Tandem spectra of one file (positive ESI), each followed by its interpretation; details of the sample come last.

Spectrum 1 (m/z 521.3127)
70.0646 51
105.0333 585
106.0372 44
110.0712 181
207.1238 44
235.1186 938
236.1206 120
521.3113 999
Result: Fragments with one fitting formula: 110.0712 C5H8N3+, 70.0646 C4H8N+. Often a marker: 110.0712 (histidine immonium); isomers are possible. RT 517 s.

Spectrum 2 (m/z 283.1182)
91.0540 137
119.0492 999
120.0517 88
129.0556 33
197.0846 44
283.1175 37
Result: Candidate ion formulas, none certain: C14H19O6+ 0.46. Fragments with one fitting formula: 91.0540 C7H7+. RT 518 s.

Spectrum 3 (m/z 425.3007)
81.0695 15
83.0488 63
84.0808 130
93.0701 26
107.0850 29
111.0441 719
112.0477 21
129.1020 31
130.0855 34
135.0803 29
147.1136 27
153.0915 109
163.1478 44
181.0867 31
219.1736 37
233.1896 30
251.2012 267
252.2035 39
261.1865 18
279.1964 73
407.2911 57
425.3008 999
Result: Ion formula probably C23H41N2O5+. Confidence 0.66. RT 529 s.
Assigned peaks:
425.3008 precursor
407.2911 C23H39N2O4+
279.1964 C17H27O3+
251.2012 C16H27O2+
233.1896 C16H25O+
219.1736 C15H23O+
181.0867 C10H13O3+
163.1478 C12H19+
153.0915 C9H13O2+
135.0803 C9H11O+
130.0855 C6H12NO2+
129.1020 C6H13N2O+
111.0441 C6H7O2+
84.0808 C5H10N+
83.0488 C5H7O+

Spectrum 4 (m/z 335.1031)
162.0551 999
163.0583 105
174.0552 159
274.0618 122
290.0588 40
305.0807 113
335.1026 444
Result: Tentatively O=c1[nH]c2ccccc2c(O)c1Cc1c(O)c2ccccc2[nH]c1=O (C19H14N2O4, [M+H]+). Confidence 0.55. RT 550 s.
Ranked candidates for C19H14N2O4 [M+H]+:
55% O=c1[nH]c2ccccc2c(O)c1Cc1c(O)c2ccccc2[nH]c1=O
45% other
Assigned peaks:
335.1026 precursor
274.0618 C18H10O3+•
174.0552 C10H8NO2+
162.0551 C9H8NO2+

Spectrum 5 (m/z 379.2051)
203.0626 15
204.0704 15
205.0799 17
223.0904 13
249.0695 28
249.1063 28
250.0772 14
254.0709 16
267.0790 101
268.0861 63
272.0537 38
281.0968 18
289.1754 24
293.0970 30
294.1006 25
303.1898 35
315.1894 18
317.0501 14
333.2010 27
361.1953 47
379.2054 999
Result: Ion formula probably C20H31N2O3S+. Confidence 0.74. RT 551 s.
Assigned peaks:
379.2054 precursor
361.1953 C20H29N2O2S+
315.1894 C19H27N2S+
303.1898 C18H27N2S+
267.0790 C12H15N2O3S+
254.0709 C11H14N2O3S+•
250.0772 C12H14N2O2S+•
249.1063 C13H17N2OS+
249.0695 C12H13N2O2S+
223.0904 C11H15N2OS+
205.0799 C11H13N2S+

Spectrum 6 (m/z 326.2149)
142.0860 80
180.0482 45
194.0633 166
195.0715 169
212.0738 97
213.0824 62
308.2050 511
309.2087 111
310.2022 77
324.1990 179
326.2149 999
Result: Candidate ion formulas, none certain: C18H32NO2S+ 0.83. Top candidate: [M+H]+ of C18H31NO2S. Assuming C18H32NO2S+: fragments: 308.2050 C18H30NOS+, 212.0738 C10H14NO2S+, 142.0860 C7H12NO2+. Neutral losses: H2O to 308.2050. RT 562 s.

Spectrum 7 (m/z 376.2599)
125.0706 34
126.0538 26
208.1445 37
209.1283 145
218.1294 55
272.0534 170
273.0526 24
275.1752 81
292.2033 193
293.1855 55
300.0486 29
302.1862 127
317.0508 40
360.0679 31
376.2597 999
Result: Tentatively CC(C)(C)C(=O)Nc1cc(NC(=O)C(C)(C)C)cc(NC(=O)C(C)(C)C)c1 (C21H33N3O3, [M+H]+). Likely class: Benzene and substituted derivatives. Confidence 0.54. RT 573 s.
Ranked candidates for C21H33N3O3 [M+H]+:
54% CC(C)(C)C(=O)Nc1cc(NC(=O)C(C)(C)C)cc(NC(=O)C(C)(C)C)c1
46% other
Assigned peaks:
376.2597 precursor
302.1862 C17H24N3O2+
293.1855 C16H25N2O3+
292.2033 C18H28O3+•
275.1752 C16H23N2O2+
218.1294 C12H16N3O+
209.1283 C11H17N2O2+
208.1445 C11H18N3O+
125.0706 C6H9N2O+

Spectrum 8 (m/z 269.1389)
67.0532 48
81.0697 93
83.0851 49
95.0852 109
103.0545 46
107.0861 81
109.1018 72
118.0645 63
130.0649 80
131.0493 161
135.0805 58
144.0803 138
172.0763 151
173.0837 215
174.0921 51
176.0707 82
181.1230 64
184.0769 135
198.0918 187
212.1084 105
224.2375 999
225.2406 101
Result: Fragments with one fitting formula: 144.0803 C10H10N+, 135.0805 C9H11O+, 130.0649 C9H8N+, 118.0645 C8H8N+, 109.1018 C8H13+, 107.0861 C8H11+, 95.0852 C7H11+, 81.0697 C6H9+. RT 578 s.

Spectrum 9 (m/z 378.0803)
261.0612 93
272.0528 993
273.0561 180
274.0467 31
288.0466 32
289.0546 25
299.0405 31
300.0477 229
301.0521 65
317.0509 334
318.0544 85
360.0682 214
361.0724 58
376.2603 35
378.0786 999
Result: Candidate ion formulas, none certain: C21H16NO4S+ 0.53. Assuming C21H16NO4S+: fragment formulas: 360.0682 C21H14NO3S+, 300.0477 C19H10NOS+, 272.0528 C18H10NS+. Neutral losses: H2O to 360.0682. RT 587 s.

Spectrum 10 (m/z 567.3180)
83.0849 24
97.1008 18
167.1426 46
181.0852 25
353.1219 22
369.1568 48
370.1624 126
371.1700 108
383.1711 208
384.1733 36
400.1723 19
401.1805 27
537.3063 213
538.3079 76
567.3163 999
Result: Neutral losses: CH2O to 537.3063. Fragments with one fitting formula: 97.1008 C7H13+, 83.0849 C6H11+. RT 588 s.

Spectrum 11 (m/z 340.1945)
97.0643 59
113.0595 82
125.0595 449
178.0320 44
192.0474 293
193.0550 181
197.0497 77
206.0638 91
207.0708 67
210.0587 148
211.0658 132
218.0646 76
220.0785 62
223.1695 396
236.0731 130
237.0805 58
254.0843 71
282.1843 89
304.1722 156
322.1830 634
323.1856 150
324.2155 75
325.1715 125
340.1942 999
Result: Ion formula probably C18H30NO3S+. Confidence 0.59. RT 592 s.
Assigned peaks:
340.1942 precursor
325.1715 C17H27NO3S+•
322.1830 C18H28NO2S+
304.1722 C18H26NOS+
254.0843 C12H16NO3S+
223.1695 C14H23O2+
211.0658 C10H13NO2S+•
210.0587 C10H12NO2S+
207.0708 C11H13NOS+•
197.0497 C9H11NO2S+•
193.0550 C10H11NOS+•
178.0320 C9H8NOS+
125.0595 C7H9O2+
113.0595 C6H9O2+
97.0643 C6H9O+

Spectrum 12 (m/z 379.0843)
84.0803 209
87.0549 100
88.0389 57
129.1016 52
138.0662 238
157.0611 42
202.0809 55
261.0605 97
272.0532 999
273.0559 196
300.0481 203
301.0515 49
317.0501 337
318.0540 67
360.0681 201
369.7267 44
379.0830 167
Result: Fragments with one fitting formula: 138.0662 C6H8N3O+, 88.0389 C3H6NO2+, 87.0549 C3H7N2O+, 84.0803 C5H10N+. Often a marker: 84.0803 (lysine or pipecolate immonium); isomers are possible. RT 593 s.

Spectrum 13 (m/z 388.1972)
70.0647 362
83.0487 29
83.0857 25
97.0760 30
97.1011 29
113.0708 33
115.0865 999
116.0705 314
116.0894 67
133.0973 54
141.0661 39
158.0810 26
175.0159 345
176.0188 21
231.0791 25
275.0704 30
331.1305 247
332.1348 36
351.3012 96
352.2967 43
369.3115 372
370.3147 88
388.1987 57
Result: Fragments with one fitting formula: 133.0973 C5H13N2O2+, 116.0705 C5H10NO2+, 115.0865 C5H11N2O+, 70.0647 C4H8N+. Often a marker: 70.0647 (proline immonium); isomers are possible. RT 600 s.

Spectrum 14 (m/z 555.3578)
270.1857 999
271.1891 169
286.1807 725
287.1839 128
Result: Candidate ion formulas, none certain: C28H51N4O5S+ 0.11. RT 607 s.

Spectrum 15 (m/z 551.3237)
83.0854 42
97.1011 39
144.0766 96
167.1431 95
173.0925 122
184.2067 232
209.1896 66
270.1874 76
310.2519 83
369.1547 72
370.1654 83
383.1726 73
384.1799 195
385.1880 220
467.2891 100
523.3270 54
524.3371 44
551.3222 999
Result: Candidate ion formulas, none certain: C31H43N4O5+ 0.11. Neutral losses: CO to 523.3270. Fragments with one fitting formula: 167.1431 C11H19O+, 144.0766 C5H10N3O2+, 97.1011 C7H13+, 83.0854 C6H11+. RT 620 s.

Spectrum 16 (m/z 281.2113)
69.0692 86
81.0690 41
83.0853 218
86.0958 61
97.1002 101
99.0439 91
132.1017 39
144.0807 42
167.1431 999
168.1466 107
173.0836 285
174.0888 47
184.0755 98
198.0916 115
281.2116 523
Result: The ion is C17H29O3+. This scan alone may not settle the call. Confidence 0.92. RT 623 s.
Assigned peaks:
281.2116 precursor
167.1431 C11H19O+
99.0439 C5H7O2+
97.1002 C7H13+
83.0853 C6H11+
81.0690 C6H9+
69.0692 C5H9+

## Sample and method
Organism or sample type: Burkholderia thailandensis
Acquired on: impact II
Study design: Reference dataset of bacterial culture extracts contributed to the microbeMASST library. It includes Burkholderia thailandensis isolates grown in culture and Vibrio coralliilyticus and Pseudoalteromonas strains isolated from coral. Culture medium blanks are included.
Material: bacterial culture extract
Tags: microbeMAAST, Burkholderia, Virbrio
